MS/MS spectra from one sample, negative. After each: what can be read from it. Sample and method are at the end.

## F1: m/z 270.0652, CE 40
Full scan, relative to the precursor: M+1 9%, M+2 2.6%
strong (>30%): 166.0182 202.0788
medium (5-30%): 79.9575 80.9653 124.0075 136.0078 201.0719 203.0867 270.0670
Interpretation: Mass differences fit C6H10O4 to 124.0075. Ion C8H16NO7S-, likely [M-H]- of C8H17NO7S; structure open. Retention 241 s.

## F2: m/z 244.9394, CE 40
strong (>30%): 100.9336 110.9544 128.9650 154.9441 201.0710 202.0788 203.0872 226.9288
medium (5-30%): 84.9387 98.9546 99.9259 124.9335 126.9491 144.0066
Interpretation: Mass differences fit H2O to 226.9288. Retention 241 s.

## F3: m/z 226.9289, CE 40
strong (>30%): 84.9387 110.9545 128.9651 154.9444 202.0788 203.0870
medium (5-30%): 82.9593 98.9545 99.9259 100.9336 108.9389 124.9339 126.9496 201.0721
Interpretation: Reads as inorganic or metal-containing ion. Retention 241 s.

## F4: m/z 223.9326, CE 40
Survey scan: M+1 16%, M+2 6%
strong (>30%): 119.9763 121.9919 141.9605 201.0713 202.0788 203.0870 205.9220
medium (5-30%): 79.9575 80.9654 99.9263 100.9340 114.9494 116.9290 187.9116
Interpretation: Reads as inorganic or metal-containing ion. Retention 242 s.

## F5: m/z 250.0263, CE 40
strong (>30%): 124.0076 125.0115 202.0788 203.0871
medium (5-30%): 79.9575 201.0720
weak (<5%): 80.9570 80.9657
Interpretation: Best ion formula, uncertain: C4H13N2O6S2-. What was isolated is the M+1 isotope of that ion. Retention 242 s.

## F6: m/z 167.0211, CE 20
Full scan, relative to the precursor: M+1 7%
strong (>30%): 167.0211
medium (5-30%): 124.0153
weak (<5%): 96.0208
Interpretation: Mass differences fit HNCO to 124.0153. Best ion formula, uncertain: C4H8NO4S-. What was isolated is the M+1 isotope of that ion. Retention 244 s.

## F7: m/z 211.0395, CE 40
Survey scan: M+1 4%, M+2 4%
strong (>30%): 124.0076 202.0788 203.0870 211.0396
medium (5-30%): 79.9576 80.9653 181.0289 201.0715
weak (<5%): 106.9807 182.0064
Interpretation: Mass differences fit CH2O to 181.0289. Peaks explained: 181.0289 C4H9N2O4S-, 124.0076 C2H6NO3S-, 106.9807 C2H3O3S-, 80.9653 HO3S-. [M-H]- of C5H12N2O5S; best candidate, uncertain: 2-[(2-amino-3-hydroxypropanoyl)amino]ethanesulfonic acid, NC(CO)C(=O)NCCS(=O)(=O)O. Retention 244 s.

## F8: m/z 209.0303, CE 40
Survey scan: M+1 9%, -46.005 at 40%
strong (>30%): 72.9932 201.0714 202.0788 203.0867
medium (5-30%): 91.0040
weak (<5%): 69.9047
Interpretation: Ion formula C6H9O8-; adduct and structure open. Some main peaks are unassigned, so the spectrum may be mixed. Retention 244 s.

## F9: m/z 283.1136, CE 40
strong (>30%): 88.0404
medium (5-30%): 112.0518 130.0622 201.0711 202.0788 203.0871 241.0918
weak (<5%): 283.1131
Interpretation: Fragments with one fitting formula: 112.0518 C4H6N3O-, 88.0404 C3H6NO2-. The spectrum may be mixed. Retention 246 s.

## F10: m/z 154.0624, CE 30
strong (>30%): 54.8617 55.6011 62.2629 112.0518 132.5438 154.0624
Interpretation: Mass differences fit C2H2O to 112.0518. Ion formula C6H8N3O2-; adduct and structure open. This scan alone may not settle the call. Retention 246 s.

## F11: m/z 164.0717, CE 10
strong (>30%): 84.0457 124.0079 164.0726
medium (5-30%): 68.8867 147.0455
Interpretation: Mass differences fit NH3 to 147.0455. Fragments: 147.0455 C9H7O2-, 84.0457 C4H6NO-. Ion C9H10NO2-, likely [M-H]- of C9H11NO2; structure open. The spectrum may be mixed. Retention 247 s.

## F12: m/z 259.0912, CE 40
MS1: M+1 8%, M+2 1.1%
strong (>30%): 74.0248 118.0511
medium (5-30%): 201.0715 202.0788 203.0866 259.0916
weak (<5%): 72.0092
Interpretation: Fragments with one fitting formula: 118.0511 C4H8NO3-, 74.0248 C2H4NO2-. Retention 247 s.

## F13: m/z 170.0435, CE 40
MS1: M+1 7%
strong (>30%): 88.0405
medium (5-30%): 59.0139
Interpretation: Ion C5H9NNaO4-, likely [M-H+HCOONa]- of C4H9NO2; structure open. Another ion of the same compound would help confirm this. Retention 248 s.

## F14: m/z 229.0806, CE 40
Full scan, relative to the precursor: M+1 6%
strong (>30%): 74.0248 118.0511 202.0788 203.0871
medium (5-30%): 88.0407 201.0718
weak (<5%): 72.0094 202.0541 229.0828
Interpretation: Fragments with one fitting formula: 118.0511 C4H8NO3-, 88.0407 C3H6NO2-, 74.0248 C2H4NO2-. Retention 248 s.

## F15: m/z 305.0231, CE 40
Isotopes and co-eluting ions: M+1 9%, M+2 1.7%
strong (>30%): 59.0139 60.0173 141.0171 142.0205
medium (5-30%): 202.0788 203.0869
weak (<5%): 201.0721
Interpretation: Probably not a sample metabolite as such: salt cluster ion, C8H12O8Na3-. Retention 248 s.

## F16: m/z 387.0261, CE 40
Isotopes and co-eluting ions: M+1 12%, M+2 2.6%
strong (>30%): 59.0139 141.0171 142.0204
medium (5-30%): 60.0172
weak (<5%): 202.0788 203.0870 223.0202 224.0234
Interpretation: Probably not a sample metabolite as such: salt cluster ion, C10H15O10Na4-. Retention 248 s.

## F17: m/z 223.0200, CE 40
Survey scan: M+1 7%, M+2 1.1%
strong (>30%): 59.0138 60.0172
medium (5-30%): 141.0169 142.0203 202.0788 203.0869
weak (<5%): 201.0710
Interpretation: Probably not a sample metabolite as such: salt cluster ion, C6H9O6Na2-. Retention 248 s.

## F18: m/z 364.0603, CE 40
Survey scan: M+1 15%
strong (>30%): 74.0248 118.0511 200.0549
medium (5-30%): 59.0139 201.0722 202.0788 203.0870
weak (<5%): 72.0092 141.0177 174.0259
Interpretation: Fragments with one fitting formula: 118.0511 C4H8NO3-, 74.0248 C2H4NO2-, 59.0139 C2H3O2-. Retention 249 s.

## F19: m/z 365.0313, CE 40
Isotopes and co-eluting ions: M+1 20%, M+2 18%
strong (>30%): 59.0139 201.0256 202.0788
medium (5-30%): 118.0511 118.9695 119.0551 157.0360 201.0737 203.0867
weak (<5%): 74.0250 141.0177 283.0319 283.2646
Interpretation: Fragments with one fitting formula: 118.0511 C4H8NO3-, 59.0139 C2H3O2-. Retention 249 s.

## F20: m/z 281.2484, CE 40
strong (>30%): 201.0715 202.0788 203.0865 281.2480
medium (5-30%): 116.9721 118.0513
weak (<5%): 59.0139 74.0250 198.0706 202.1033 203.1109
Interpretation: Ion formula C18H33O2-; adduct and structure open. Some main peaks are unassigned, so the spectrum may be mixed. Retention 251 s.

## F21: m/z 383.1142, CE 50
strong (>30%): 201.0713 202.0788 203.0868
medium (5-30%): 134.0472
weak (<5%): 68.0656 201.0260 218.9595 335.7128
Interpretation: Formula candidates: C21H19O7- 0.81; C17H16ClN8O- 0.12. The first would be C21H20O7 as [M-H]-. Retention 251 s.

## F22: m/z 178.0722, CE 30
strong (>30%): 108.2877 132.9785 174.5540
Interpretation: Ion formula C6H12NO5-; adduct and structure open. This scan alone may not settle the call. Some main peaks are unassigned, so the spectrum may be mixed. Retention 252 s.

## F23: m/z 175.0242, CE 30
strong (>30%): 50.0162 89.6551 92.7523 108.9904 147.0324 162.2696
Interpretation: Best ion formula, uncertain: C6H7O6-. This scan alone may not settle the call. Some main peaks are unassigned, so the spectrum may be mixed. Retention 252 s.

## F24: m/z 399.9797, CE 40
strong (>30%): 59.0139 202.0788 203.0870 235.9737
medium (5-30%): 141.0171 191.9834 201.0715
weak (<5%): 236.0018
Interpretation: Probably not a sample metabolite as such: salt cluster ion, C8H14NO10PNa2K-. Retention 252 s.

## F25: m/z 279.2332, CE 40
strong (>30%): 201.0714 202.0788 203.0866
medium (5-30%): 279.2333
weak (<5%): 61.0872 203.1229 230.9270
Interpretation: Best ion formula, uncertain: C18H31O2-. Some main peaks are unassigned, so the spectrum may be mixed. Retention 253 s.

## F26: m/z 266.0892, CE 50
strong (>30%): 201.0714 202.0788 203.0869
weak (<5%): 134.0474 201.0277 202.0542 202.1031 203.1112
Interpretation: Best ion formula, uncertain: C10H12N5O4-. Some main peaks are unassigned, so the spectrum may be mixed. Retention 253 s.

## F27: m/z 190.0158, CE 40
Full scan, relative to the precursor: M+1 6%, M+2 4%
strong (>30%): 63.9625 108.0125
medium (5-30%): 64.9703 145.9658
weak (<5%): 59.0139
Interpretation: Assigned ions: 108.0125 C2H6NO2S-, 64.9703 HO2S-. Best ion formula, uncertain: C4H7F3NO2S-. Retention 253 s.
Possible structures for C4H8F3NO2S [M-H]- (probability): 2,2,2-trifluoro-N,N-dimethylethanesulfonamide, CN(C)S(=O)(=O)CC(F)(F)F: 0.11; CN(C)S(=O)(=O)C(F)C(F)F (in silico): 0.07; none of these: 0.82

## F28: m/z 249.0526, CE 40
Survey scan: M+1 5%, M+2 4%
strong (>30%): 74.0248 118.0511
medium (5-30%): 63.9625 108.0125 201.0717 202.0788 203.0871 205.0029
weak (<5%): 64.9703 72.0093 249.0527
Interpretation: Fragments with one fitting formula: 74.0248 C2H4NO2-. Retention 254 s.

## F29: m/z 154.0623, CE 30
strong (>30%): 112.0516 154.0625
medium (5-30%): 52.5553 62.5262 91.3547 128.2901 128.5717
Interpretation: Mass differences fit C2H2O to 112.0516. Ion formula C6H8N3O2-; adduct and structure open. This scan alone may not settle the call. Retention 258 s.

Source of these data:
Mass spectrometer: Thermo Orbitrap Exploris 120
Sample: run type: pooled QC; material: Colon; chromatography: HILIC; Premier ZHILIC column (2.1 × 100 mm, 1.7 μm)
Study: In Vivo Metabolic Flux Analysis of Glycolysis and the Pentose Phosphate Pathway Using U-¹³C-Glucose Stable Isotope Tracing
